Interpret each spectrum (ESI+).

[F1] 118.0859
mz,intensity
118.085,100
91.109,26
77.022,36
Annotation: Ion formula probably C5H12NO2+. A better scan would help confirm this. RT 203 s.

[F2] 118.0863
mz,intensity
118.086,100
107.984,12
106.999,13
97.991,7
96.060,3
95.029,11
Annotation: Ion formula probably C5H12NO2+. A better scan would help confirm this. RT 168 s.

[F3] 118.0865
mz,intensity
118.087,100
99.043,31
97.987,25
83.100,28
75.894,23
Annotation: Ion formula probably C5H12NO2+. A better scan would help confirm this. RT 158 s.

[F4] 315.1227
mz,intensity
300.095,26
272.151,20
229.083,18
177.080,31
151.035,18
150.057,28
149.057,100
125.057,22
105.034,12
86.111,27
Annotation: Ion formula probably C18H19O5+. A better scan would help confirm this. Much of the strong signal is not assigned to this ion. RT 124 s.

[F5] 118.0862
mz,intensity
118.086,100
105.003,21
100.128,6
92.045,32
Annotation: Ion formula probably C5H12NO2+. RT 215 s.

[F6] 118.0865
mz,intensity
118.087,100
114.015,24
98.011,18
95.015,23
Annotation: Ion formula probably C5H12NO2+. A better scan would help confirm this. RT 185 s.

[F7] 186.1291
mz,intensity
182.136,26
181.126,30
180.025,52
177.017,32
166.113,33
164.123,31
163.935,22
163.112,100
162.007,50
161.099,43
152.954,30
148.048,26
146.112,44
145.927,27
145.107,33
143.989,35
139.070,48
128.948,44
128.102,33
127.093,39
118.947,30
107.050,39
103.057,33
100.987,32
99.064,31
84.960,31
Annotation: Unassigned. RT 209 s.

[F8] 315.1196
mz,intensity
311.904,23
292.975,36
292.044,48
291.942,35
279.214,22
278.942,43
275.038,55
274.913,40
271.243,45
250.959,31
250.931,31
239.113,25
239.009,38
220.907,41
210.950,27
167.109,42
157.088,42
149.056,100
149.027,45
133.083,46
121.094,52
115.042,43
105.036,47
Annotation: Ion formula probably C18H19O5+. A better scan would help confirm this. Much of the strong signal is not assigned to this ion. RT 138 s.

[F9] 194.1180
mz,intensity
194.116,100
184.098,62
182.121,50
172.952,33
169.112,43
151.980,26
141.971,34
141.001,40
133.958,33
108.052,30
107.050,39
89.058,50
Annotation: Ion formula probably C11H16NO2+. A better scan would help confirm this. Much of the strong signal is not assigned to this ion. RT 213 s.

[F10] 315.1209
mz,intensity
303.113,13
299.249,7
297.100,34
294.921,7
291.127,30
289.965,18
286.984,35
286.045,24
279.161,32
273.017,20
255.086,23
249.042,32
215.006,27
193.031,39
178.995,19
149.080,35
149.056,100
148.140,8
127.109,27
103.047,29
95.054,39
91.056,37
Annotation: Ion formula probably C18H19O5+. A better scan would help confirm this. Much of the strong signal is not assigned to this ion. RT 167 s.

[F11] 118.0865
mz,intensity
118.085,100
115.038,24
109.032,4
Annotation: Ion formula probably C5H12NO2+. A better scan would help confirm this. RT 149 s.

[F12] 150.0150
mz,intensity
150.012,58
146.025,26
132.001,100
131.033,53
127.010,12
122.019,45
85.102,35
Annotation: Neutral losses: CO to 122.019. RT 117 s.

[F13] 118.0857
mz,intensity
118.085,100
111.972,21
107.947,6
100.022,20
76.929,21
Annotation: Ion formula probably C5H12NO2+. RT 216 s.

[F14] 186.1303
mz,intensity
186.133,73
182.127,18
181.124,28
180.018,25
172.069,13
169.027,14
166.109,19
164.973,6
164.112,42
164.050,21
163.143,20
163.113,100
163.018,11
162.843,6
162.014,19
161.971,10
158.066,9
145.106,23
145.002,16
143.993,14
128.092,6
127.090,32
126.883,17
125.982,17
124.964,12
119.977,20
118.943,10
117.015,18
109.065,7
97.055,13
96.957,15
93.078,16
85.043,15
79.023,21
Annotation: No confident match or formula. RT 228 s.

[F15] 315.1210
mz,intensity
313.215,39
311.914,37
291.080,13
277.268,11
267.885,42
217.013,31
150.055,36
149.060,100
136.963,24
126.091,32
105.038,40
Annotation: [M+H]+ of C18H18O5, probably Diethylene glycol dibenzoate, O=C(OCCOCCOC(=O)c1ccccc1)c1ccccc1. Much of the strong signal is not assigned to this ion. RT 116 s.

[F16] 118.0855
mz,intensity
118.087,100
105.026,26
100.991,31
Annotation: Ion formula probably C5H12NO2+. A better scan would help confirm this. RT 162 s.

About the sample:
Mass spectrometer: maXis
Run type: blank
Method: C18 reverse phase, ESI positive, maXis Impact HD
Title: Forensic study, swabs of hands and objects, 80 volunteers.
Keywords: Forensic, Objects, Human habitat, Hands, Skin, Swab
